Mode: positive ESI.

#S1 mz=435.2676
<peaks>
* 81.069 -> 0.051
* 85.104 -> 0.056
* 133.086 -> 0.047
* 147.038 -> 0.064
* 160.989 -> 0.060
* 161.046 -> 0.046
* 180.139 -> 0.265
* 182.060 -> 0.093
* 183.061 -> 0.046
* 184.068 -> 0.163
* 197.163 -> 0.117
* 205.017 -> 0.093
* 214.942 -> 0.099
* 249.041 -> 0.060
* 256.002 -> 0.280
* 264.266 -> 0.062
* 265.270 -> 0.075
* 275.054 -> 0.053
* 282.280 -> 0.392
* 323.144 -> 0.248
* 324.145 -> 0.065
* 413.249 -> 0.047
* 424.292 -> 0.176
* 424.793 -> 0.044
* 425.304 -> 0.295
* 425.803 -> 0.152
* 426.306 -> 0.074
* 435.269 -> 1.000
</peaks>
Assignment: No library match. No formula scored well. Low-mass fragments fit 133.086 C6H13O3+, 81.069 C6H9+. Retention time: 457 s.

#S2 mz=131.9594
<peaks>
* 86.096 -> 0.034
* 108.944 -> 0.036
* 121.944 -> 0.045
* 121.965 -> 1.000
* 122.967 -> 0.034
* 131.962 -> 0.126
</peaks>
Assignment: Reads as inorganic or metal-containing ion. (p = 0.80). Retention time: 608 s.

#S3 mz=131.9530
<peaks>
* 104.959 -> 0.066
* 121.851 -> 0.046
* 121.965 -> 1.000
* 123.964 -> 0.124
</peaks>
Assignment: Reads as inorganic or metal-containing ion. (p = 0.65). Retention time: 629 s.
